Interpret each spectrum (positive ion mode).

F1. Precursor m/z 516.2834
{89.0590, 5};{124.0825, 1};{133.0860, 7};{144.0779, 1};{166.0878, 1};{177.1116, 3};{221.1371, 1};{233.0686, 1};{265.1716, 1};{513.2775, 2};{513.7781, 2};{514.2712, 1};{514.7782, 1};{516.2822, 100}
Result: Tentatively CCCCCCCCCCCCOCCOCCOCCOC(=O)CC(C(=O)O)S(=O)(=O)O or a related isomer (C22H42O10S, [M+NH4]+). This scan alone may not settle the call. Estimated probability 0.63. Retention time: 4.1 min.
Peak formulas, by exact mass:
89.0590 = C4H9O2+
133.0860 = C6H13O3+
177.1116 = C8H17O4+
221.1371 = C10H21O5+
233.0686 = C12H11NO4+•
516.2822 = precursor
Ranked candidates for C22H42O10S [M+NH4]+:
CCCCCCCCCCCCOCCOCCOCCOC(=O)CC(C(=O)O)S(=O)(=O)O 0.63
something else 0.37

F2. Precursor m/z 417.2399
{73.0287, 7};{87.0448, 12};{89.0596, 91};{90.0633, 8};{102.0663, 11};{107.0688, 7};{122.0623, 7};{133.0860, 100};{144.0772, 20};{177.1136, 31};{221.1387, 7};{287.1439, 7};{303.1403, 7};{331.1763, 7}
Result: Reads as magnesium adduct ion (MgC13H37N4O9+). Estimated probability 0.59. Retention time: 3.9 min.

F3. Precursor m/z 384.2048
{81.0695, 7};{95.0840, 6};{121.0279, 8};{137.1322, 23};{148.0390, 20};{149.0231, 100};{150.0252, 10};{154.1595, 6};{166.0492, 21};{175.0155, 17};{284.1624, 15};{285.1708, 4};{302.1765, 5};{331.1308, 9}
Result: Fragments with one fitting formula: 137.1322 C10H17+, 81.0695 C6H9+. Retention time: 5.8 min.

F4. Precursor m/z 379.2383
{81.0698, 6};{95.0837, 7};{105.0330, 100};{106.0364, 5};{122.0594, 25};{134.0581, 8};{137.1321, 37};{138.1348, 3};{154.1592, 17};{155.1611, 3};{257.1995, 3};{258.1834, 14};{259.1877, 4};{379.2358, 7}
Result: Tentatively N-[(5-benzamido-1,3,3-trimethylcyclohexyl)methyl]benzamide, CC1(C)CC(NC(=O)c2ccccc2)CC(C)(CNC(=O)c2ccccc2)C1 (C24H30N2O2, [M+H]+). Estimated probability 0.65. Retention time: 5.7 min.
Peak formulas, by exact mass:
81.0698 = C6H9+
105.0330 = C7H5O+
122.0594 = C7H8NO+
137.1321 = C10H17+
154.1592 = C10H20N+
379.2358 = precursor
Ranked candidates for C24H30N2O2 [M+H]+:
N-[(5-benzamido-1,3,3-trimethylcyclohexyl)methyl]benzamide, CC1(C)CC(NC(=O)c2ccccc2)CC(C)(CNC(=O)c2ccccc2)C1 0.65
N-[4-(2-benzamidopropan-2-yl)-1-methylcyclohexyl]benzamide, CC1(NC(=O)c2ccccc2)CCC(C(C)(C)NC(=O)c2ccccc2)CC1 0.04
something else 0.31

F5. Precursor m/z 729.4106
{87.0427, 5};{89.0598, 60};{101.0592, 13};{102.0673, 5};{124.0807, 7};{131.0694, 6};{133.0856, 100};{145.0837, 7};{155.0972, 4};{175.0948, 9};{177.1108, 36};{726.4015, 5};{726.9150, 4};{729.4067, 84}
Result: Fragments with one fitting formula: 133.0856 C6H13O3+, 101.0592 C5H9O2+, 89.0598 C4H9O2+. Commonly read as 133.0856 (polyethylene glycol unit), 89.0598 (polyethylene glycol unit), though other structures fit. Retention time: 4.3 min.

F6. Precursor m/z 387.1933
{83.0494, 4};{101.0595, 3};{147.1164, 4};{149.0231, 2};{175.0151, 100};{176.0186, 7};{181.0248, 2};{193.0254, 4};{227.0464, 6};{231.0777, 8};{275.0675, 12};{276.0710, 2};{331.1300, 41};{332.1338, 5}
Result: Best ion formula, uncertain: C19H32O6P+. Estimated probability 0.66. Retention time: 5.7 min.
Peak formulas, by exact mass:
175.0151 = C6H8O4P+
227.0464 = C10H12O4P+
231.0777 = C10H16O4P+
275.0675 = C11H16O6P+
331.1300 = C15H24O6P+
Ranked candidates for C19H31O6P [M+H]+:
CC(C)(C)c1ccc(OP2(=O)OCC(CO)(CO)CO2)c(C(C)(C)C)c1 (in silico) 0.18
something else 0.82

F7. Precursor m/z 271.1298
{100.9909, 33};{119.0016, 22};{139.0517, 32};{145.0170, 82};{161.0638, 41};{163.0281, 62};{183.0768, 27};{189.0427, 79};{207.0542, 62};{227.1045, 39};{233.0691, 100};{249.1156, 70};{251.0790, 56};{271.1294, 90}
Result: Reads as calcium adduct ion (CaC9H24N2O3Na+). Estimated probability 0.55. Retention time: 3.4 min.

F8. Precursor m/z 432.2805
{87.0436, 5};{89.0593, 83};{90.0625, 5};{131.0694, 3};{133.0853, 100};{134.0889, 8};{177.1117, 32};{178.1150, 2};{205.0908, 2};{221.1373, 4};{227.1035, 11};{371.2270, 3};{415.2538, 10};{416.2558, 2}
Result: [M+NH4]+ of C18H38O10, probably Nonaethylene glycol, OCCOCCOCCOCCOCCOCCOCCOCCOCCO. Estimated probability 0.87. Retention time: 3.1 min.
Peak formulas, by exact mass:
87.0436 = C4H7O2+
89.0593 = C4H9O2+ (piece *CCOCCO)
133.0853 = C6H13O3+ (piece *CCOCCOCCO)
177.1117 = C8H17O4+ (piece *CCOCCOCCOCCO)
221.1373 = C10H21O5+ (piece *CCOCCOCCOCCOCCO)
415.2538 = C18H39O10+
Ranked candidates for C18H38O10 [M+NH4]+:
Nonaethylene glycol, OCCOCCOCCOCCOCCOCCOCCOCCOCCO 0.87
something else 0.13

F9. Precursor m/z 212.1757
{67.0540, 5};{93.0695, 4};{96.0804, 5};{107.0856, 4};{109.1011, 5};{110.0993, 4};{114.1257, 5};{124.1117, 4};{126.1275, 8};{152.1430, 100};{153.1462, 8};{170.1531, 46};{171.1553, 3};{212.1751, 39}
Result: C11H22N3O+; most likely C11H21N3O as [M+H]+. No structure assigned. Estimated probability 0.75. Retention time: 3.7 min.
Peak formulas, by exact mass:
67.0540 = C5H7+
96.0804 = C6H10N+
107.0856 = C8H11+
109.1011 = C8H13+
126.1275 = C8H16N+
152.1430 = C10H18N+
170.1531 = C10H20NO+
212.1751 = precursor
Ranked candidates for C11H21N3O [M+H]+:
6-epi-monanchorin, CCCCCC1OC2CCC1NC(=N)N2 0.41
5-pentyl-9-oxa-2,4-diazabicyclo[4.2.1]non-2-en-3-amine, CCCCCC1N=C(N)NC2CCC1O2 0.13
something else 0.46

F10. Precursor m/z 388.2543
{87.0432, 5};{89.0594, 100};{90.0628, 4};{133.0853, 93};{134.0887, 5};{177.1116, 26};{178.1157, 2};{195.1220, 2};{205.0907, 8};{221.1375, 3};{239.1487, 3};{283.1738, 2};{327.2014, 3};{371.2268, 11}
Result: [M+NH4]+ of C16H34O9, probably Octaethylene glycol, OCCOCCOCCOCCOCCOCCOCCOCCO. Estimated probability 0.90. Retention time: 3.0 min.
Peak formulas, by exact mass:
87.0432 = C4H7O2+
89.0594 = C4H9O2+ (piece *CCOCCO)
133.0853 = C6H13O3+ (piece *CCOCCOCCO)
177.1116 = C8H17O4+ (piece *CCOCCOCCOCCO)
371.2268 = C16H35O9+
Ranked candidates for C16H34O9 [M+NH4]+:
Octaethylene glycol, OCCOCCOCCOCCOCCOCCOCCOCCO 0.90
something else 0.10

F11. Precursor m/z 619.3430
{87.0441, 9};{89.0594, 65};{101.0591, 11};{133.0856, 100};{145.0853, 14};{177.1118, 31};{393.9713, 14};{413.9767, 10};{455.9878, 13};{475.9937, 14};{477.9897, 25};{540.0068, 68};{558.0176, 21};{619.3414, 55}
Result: Fragments with one fitting formula: 145.0853 C7H13O3+, 133.0856 C6H13O3+, 89.0594 C4H9O2+, 87.0441 C4H7O2+. Commonly read as 133.0856 (polyethylene glycol unit), 89.0594 (polyethylene glycol unit), though other structures fit. Retention time: 4.1 min.

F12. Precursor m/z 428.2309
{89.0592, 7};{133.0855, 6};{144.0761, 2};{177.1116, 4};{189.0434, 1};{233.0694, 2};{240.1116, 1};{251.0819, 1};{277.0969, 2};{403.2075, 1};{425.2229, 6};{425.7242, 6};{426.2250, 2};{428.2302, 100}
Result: Fragments with one fitting formula: 144.0761 C5H10N3O2+, 133.0855 C6H13O3+, 89.0592 C4H9O2+. Commonly read as 133.0855 (polyethylene glycol unit), 89.0592 (polyethylene glycol unit), though other structures fit. Retention time: 3.8 min.

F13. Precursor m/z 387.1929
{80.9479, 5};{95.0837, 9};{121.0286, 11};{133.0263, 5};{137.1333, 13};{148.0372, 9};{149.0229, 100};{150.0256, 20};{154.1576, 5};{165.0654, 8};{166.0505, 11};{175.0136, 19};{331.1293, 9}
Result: Best ion formula, uncertain: C21H27N2O5+. This scan alone may not settle the call. Estimated probability 0.70. Retention time: 5.8 min.
Peak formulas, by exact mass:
121.0286 = C7H5O2+
137.1333 = C10H17+
149.0229 = C8H5O3+
165.0654 = C8H9N2O2+
166.0505 = C8H8NO3+
331.1293 = C17H19N2O5+

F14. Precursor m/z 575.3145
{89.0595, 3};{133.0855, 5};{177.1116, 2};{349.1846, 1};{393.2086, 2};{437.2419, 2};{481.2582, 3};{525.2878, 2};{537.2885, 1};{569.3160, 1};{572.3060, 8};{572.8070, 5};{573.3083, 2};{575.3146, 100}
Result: Fragments with one fitting formula: 133.0855 C6H13O3+, 89.0595 C4H9O2+. Commonly read as 133.0855 (polyethylene glycol unit), 89.0595 (polyethylene glycol unit), though other structures fit. Retention time: 4.0 min.

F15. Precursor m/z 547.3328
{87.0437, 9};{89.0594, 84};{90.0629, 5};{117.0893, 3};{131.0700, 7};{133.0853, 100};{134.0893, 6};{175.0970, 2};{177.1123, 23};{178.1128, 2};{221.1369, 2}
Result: [M+H]+ of C24H50O13, probably dodecaethylene glycol, OCCOCCOCCOCCOCCOCCOCCOCCOCCOCCOCCOCCO. Class: Organooxygen compounds. Estimated probability 0.83. Retention time: 3.5 min.
Peak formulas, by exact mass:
87.0437 = C4H7O2+
89.0594 = C4H9O2+ (piece *CCOCCO)
131.0700 = C6H11O3+
133.0853 = C6H13O3+ (piece *CCOCCOCCO)
177.1123 = C8H17O4+ (piece *CCOCCOCCOCCO)
Ranked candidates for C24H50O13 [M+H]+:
dodecaethylene glycol, OCCOCCOCCOCCOCCOCCOCCOCCOCCOCCOCCOCCO 0.83
something else 0.17

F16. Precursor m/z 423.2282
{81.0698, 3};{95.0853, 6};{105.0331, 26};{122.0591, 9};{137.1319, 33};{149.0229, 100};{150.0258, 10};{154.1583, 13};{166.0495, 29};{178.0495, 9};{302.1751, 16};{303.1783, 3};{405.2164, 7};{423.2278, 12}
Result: C25H31N2O4+; most likely C25H30N2O4 as [M+H]+. No structure assigned. Estimated probability 0.90. Retention time: 5.2 min.
Peak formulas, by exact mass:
95.0853 = C7H11+
105.0331 = C7H5O+
122.0591 = C7H8NO+
137.1319 = C10H17+
149.0229 = C8H5O3+
154.1583 = C10H20N+
166.0495 = C8H8NO3+
178.0495 = C9H8NO3+
302.1751 = C18H24NO3+
405.2164 = C25H29N2O3+
423.2278 = precursor

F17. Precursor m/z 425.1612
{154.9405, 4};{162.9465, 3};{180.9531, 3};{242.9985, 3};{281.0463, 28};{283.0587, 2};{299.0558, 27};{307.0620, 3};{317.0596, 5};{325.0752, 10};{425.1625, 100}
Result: Tentative formulas, best first: C25H21N4O3+ 0.32. Retention time: 4.5 min.

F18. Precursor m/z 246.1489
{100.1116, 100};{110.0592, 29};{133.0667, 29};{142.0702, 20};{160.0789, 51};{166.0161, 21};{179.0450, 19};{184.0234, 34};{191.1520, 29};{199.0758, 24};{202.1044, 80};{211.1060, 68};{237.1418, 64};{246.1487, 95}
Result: Best ion formula, uncertain: C15H20NO2+. This scan alone may not settle the call. Some main peaks are unassigned, so the spectrum may be mixed. Retention time: 1.9 min.

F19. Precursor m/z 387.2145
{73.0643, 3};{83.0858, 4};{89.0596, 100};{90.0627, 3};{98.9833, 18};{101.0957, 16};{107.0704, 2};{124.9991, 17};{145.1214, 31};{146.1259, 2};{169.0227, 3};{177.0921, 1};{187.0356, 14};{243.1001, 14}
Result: [M+H]+ of C16H35O8P, probably bis[2-(2-butoxyethoxy)ethyl] hydrogen phosphate, CCCCOCCOCCOP(=O)(O)OCCOCCOCCCC. Class: Organic phosphoric acids and derivatives. Estimated probability 0.70. Retention time: 4.5 min.
Peak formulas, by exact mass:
89.0596 = C4H9O2+
98.9833 = H4O4P+
101.0957 = C6H13O+ (piece *CCOCCCC)
124.9991 = C2H6O4P+
145.1214 = C8H17O2+ (piece *CCOCCOCCCC)
187.0356 = C4H12O6P+
Ranked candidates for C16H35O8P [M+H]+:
bis[2-(2-butoxyethoxy)ethyl] hydrogen phosphate, CCCCOCCOCCOP(=O)(O)OCCOCCOCCCC 0.70
something else 0.30

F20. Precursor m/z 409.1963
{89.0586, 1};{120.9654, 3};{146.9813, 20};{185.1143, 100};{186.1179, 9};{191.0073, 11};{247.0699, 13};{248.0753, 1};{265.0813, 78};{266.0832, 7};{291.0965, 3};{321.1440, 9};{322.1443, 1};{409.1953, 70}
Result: Tentatively bis[2-(2-butoxyethoxy)ethyl] hydrogen phosphate, CCCCOCCOCCOP(=O)(O)OCCOCCOCCCC (C16H35O8P, [M+Na]+). Estimated probability 0.69. Retention time: 4.5 min.
Peak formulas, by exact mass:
146.9813 = C2H5NaO4P+
185.1143 = C8H18NaO3+
191.0073 = C4H9NaO5P+
247.0699 = C8H17NaO5P+
265.0813 = C8H19NaO6P+
321.1440 = C12H27NaO6P+
409.1953 = precursor
Ranked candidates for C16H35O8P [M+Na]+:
bis[2-(2-butoxyethoxy)ethyl] hydrogen phosphate, CCCCOCCOCCOP(=O)(O)OCCOCCOCCCC 0.69
something else 0.31

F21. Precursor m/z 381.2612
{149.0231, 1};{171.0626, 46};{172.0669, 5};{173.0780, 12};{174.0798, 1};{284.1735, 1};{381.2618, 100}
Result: Best ion formula, uncertain: C20H38NaO5+. Estimated probability 0.67. Retention time: 5.8 min.
Peak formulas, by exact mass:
171.0626 = C6H12NaO4+
173.0780 = C6H14NaO4+
381.2618 = precursor

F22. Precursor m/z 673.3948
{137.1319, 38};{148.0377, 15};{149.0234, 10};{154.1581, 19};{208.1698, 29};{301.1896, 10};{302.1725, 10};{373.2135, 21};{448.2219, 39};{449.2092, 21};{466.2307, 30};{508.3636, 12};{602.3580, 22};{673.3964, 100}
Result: Best ion formula, uncertain: C39H53N4O6+. Estimated probability 0.59. Retention time: 5.6 min.
Peak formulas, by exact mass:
137.1319 = C10H17+
148.0377 = C6H4N4O+•
149.0234 = C8H5O3+
154.1581 = C10H20N+
208.1698 = C13H22NO+
301.1896 = C18H25N2O2+
373.2135 = C24H27N3O+•
448.2219 = C26H30N3O4+
602.3580 = C36H48N3O5+
673.3964 = precursor

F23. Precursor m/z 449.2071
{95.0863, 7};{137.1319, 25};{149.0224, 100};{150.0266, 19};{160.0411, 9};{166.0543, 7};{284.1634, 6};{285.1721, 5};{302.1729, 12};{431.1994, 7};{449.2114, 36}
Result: Best ion formula, uncertain: C26H29N2O5+. Estimated probability 0.82. Retention time: 5.9 min.
Peak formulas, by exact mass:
95.0863 = C7H11+
137.1319 = C10H17+
149.0224 = C8H5O3+
284.1634 = C18H22NO2+
449.2114 = precursor

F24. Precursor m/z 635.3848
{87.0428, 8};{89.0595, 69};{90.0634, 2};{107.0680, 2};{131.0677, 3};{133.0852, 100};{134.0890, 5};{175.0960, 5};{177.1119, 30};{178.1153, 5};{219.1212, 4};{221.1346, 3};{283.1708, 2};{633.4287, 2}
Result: [M+H]+ of C28H58O15, probably HO-PEG14-OH, OCCOCCOCCOCCOCCOCCOCCOCCOCCOCCOCCOCCOCCOCCO. Class: Organooxygen compounds. Estimated probability 0.82. Retention time: 3.6 min.
Peak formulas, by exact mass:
89.0595 = C4H9O2+ (piece *CCOCCO)
133.0852 = C6H13O3+ (piece *CCOCCOCCO)
175.0960 = C8H15O4+
177.1119 = C8H17O4+ (piece *CCOCCOCCOCCO)
Ranked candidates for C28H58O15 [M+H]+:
HO-PEG14-OH, OCCOCCOCCOCCOCCOCCOCCOCCOCCOCCOCCOCCOCCOCCO 0.82
something else 0.18

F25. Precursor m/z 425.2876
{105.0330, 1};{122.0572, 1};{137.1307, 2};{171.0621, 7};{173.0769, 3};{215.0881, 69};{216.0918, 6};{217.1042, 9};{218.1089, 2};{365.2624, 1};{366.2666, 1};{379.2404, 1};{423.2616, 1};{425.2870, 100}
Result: C22H42NaO6+; most likely C22H42O6 as [M+Na]+. No structure assigned. Estimated probability 0.76. Retention time: 5.9 min.
Peak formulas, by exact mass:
171.0621 = C6H12NaO4+
215.0881 = C8H16NaO5+
217.1042 = C8H18NaO5+
425.2870 = precursor

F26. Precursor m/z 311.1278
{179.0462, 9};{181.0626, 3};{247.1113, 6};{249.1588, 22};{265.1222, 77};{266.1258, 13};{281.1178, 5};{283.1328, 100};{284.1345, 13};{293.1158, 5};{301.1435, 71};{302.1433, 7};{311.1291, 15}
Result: Best ion formula, uncertain: C19H19O4+. Estimated probability 0.88. Retention time: 2.0 min.
Peak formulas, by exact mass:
247.1113 = C18H15O+
265.1222 = C18H17O2+
281.1178 = C18H17O3+
283.1328 = C18H19O3+
293.1158 = C19H17O3+
311.1291 = precursor

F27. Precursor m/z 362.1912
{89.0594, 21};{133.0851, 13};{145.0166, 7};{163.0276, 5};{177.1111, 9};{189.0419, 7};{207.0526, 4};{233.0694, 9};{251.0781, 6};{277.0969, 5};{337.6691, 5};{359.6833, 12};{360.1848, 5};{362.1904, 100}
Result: Fragments with one fitting formula: 89.0594 C4H9O2+. Commonly read as 89.0594 (polyethylene glycol unit), though other structures fit. Retention time: 3.7 min.

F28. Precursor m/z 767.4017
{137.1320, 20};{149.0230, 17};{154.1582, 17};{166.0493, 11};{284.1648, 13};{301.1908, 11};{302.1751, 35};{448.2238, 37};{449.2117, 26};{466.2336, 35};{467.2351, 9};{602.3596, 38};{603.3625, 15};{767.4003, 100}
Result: C44H55N4O8+; most likely C44H54N4O8 as [M+H]+. No structure assigned. Estimated probability 0.81. Retention time: 5.7 min.
Peak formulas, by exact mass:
137.1320 = C10H17+
149.0230 = C8H5O3+
154.1582 = C10H20N+
166.0493 = C8H8NO3+
284.1648 = C18H22NO2+
301.1908 = C18H25N2O2+
302.1751 = C18H24NO3+
449.2117 = C31H29O3+
466.2336 = C26H32N3O5+
767.4003 = precursor

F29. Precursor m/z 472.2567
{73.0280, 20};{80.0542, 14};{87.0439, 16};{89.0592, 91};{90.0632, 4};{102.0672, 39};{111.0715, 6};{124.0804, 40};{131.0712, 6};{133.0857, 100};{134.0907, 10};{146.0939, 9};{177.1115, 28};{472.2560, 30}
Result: Fragments with one fitting formula: 133.0857 C6H13O3+, 89.0592 C4H9O2+, 87.0439 C4H7O2+, 73.0280 C3H5O2+. Commonly read as 133.0857 (polyethylene glycol unit), 89.0592 (polyethylene glycol unit), though other structures fit. Retention time: 4.0 min.

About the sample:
Source given for the study: Marine Sediment
Mass spectrometer: impact
Method: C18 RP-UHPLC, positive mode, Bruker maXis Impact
Extract: 50% methanol
Material: marine reef sediment
Dataset: SEED Sediment Samples Dec 2018
Tags: Marine Sediment, Reef, Soil
